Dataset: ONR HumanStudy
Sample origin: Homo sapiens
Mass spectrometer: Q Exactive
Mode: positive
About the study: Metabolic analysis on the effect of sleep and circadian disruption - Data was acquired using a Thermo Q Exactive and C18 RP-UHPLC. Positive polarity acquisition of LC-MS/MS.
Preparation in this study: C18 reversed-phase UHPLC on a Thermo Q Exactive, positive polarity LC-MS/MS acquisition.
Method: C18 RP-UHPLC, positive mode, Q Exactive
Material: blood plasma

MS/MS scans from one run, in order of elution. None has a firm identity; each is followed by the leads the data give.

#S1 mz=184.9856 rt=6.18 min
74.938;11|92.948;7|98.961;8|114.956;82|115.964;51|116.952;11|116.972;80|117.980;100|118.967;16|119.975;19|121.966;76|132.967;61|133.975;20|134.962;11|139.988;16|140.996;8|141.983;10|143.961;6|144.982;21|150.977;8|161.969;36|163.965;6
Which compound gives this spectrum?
Likely inorganic or metal-containing ion.

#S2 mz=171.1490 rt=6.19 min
55.055;4 C4H7+|72.045;54 C3H6NO+|83.086;16 C6H11+|86.060;4 C4H8NO+|86.097;5 C5H12N+|89.071;83 C3H9N2O+|130.062;4|171.149;100 C9H19N2O+ precursor
Identity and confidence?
Ion C9H19N2O+, likely [M+H]+ of C9H18N2O; structure open.
Possible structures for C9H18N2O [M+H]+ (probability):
  3-Cyclohexyl-1,1-dimethylurea, CN(C)C(=O)NC1CCCCC1, p=0.28
  not listed, p=0.72

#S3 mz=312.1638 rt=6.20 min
73.029;100 C3H5O2+|89.060;42 C4H9O2+|90.978;16|91.055;5 C7H7+|107.967;25|133.086;35 C6H13O3+|158.966;6|239.149;54 C10H23O6+|267.144;9 C11H23O7+|268.096;28|286.112;19
What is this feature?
Ion C12H26NO8+, likely [M+NH4]+ of C12H22O8; structure open.
Possible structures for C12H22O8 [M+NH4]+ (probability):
  O=COCCOCCOCCOCCOCCOC=O (in silico), p=0.16
  O=C(O)CCOCCOCCOCCOCCC(=O)O, p=0.05
  not listed, p=0.79

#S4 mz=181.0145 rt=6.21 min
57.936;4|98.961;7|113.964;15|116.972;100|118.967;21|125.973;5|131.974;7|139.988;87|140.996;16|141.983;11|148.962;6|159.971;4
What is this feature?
Likely inorganic or metal-containing ion.

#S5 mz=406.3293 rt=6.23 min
71.086;4 C5H11+|73.029;5 C3H5O2+|89.060;5|90.977;8|130.088;3|135.004;22|184.890;7|232.243;4|360.324;82 C22H43NNaO+|361.333;23|406.329;100 C23H45NNaO3+ precursor
What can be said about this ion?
Ion formula probably C23H45NNaO3+. Another ion of the same compound would help confirm this.

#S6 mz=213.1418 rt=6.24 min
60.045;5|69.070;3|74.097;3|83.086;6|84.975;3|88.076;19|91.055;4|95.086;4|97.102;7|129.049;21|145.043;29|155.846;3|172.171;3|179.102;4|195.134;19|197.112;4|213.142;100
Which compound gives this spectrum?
Low-mass fragments fit 97.102 C7H13+, 95.086 C7H11+, 83.086 C6H11+, 74.097 C4H12N+, 69.070 C5H9+.

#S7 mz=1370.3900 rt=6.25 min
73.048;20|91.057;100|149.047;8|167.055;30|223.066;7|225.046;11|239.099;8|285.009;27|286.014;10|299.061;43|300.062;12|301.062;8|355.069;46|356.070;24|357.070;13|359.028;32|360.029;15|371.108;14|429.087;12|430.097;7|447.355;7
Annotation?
Likely siloxane background ion.

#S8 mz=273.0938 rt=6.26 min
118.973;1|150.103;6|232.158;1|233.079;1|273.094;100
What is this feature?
Ion formula probably C10H18NaO7+. Another ion of the same compound would help confirm this.

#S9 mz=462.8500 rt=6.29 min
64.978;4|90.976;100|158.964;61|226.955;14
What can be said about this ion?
Reads as salt cluster ion (C4H8O10Cl2Na6K+).

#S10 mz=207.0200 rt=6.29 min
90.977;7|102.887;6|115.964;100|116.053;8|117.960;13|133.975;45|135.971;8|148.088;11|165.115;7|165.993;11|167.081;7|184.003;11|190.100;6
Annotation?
Likely inorganic or metal-containing ion. A better scan would help confirm this.

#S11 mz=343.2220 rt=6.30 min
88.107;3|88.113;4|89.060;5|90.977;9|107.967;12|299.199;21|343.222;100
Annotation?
Low-mass fragments fit 89.060 C4H9O2+, 88.113 C5H14N+. Possible markers: 89.060 (polyethylene glycol unit).

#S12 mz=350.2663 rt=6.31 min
57.070;4 C4H9+|89.060;5|90.977;8|109.102;4 C8H13+|151.098;4|304.260;88 C18H35NNaO+|305.268;16|311.128;8|322.050;5|350.267;100 C19H37NNaO3+ precursor
Which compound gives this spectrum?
Ion formula probably C19H37NNaO3+. A better scan would help confirm this.

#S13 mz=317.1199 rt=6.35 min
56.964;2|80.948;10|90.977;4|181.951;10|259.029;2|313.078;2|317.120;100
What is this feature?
Ion formula probably C12H22NaO8+. Another ion of the same compound would help confirm this.

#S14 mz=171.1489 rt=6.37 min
72.045;49 C3H6NO+|83.086;13 C6H11+|86.097;4 C5H12N+|89.071;84 C3H9N2O+|90.977;5|171.149;100 C9H19N2O+ precursor
Which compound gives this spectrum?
Ion C9H19N2O+, likely [M+H]+ of C9H18N2O; structure open.
Possible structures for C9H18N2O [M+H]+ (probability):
  3-Cyclohexyl-1,1-dimethylurea, CN(C)C(=O)NC1CCCCC1, p=0.28
  not listed, p=0.72

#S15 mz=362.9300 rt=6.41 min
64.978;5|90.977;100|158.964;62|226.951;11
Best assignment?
Reads as salt cluster ion (C2H9O10SNa6+).
